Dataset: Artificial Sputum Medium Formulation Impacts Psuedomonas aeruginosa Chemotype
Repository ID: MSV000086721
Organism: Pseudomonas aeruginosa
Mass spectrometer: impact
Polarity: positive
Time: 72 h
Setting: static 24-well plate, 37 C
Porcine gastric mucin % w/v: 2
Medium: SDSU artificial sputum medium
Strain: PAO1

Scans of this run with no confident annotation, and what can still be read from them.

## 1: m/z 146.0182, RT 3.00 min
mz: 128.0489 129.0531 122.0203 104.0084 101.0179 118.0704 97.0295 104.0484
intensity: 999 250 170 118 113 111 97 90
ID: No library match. No confident formula. Neutral losses: C2H2O to 104.0084.

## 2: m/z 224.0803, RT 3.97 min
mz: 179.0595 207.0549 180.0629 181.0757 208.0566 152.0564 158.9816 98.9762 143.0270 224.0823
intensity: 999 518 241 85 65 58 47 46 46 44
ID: [M+H]+ of C13H9N3O, probably phenazine-1-carboxamide, NC(=O)c1cccc2nc3ccccc3nc12. Likely class: Diazanaphthalenes. A better scan would help confirm this. Estimated probability 0.90.
Fragment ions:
m/z 179.0595 C12H7N2+ (CH3NO lost)
m/z 181.0757 C12H9N2+ (HNCO lost)
m/z 207.0549 C13H7N2O+ (NH3 lost)
m/z 224.0823 C13H10N3O+ precursor
Chance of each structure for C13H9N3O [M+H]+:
0.90 phenazine-1-carboxamide, NC(=O)c1cccc2nc3ccccc3nc12
0.10 something else

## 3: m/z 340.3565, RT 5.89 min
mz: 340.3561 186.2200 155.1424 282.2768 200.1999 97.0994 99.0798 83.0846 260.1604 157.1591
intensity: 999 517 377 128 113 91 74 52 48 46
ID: Ion formula probably C22H46NO+. Estimated probability 0.80.
Fragment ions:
m/z 83.0846 C6H11+
m/z 99.0798 C6H11O+
m/z 155.1424 C10H19O+
m/z 157.1591 C10H21O+
m/z 186.2200 C12H28N+
m/z 200.1999 C12H26NO+
m/z 282.2768 C18H36NO+ (C4H10 lost)
m/z 340.3561 C22H46NO+ precursor

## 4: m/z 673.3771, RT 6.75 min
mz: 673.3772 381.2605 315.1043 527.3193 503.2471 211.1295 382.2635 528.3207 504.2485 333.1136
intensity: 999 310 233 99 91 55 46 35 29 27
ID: Tentatively Rha-Rha-C10-C10, CCCCCCCC(CC(=O)O)OC(=O)CC(CCCCCCC)OC1OC(C)C(O)C(O)C1OC1OC(C)C(O)C(O)C1O or a related isomer (C32H58O13, [M+Na]+). Likely class: Fatty Acyls. Estimated probability 0.67.
Fragment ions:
m/z 211.1295 C10H20NaO3+
m/z 315.1043 C12H20NaO8+
m/z 673.3772 C32H58NaO13+ precursor
Chance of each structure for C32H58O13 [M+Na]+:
0.67 Rha-Rha-C10-C10, CCCCCCCC(CC(=O)O)OC(=O)CC(CCCCCCC)OC1OC(C)C(O)C(O)C1OC1OC(C)C(O)C(O)C1O
0.06 CCCCCCCC(CC(=O)O)OC(=O)CC(CCCCCCC)OC1OC(C)C(O)C(OC2OC(C)C(O)C(O)C2O)C1O
0.05 CCCCCCCC(CC(=O)O)OC(=O)CC(CCCCCCC)OC1(OC2OC(C)C(O)C(O)C2O)COC(C)C(O)C1O
0.04 CCCCCC(C)C(CC(=O)O)OC(=O)CC(OC1OC(C)C(O)C(O)C1OC1OC(C)C(O)C(O)C1O)C(C)CCCCC
0.18 something else
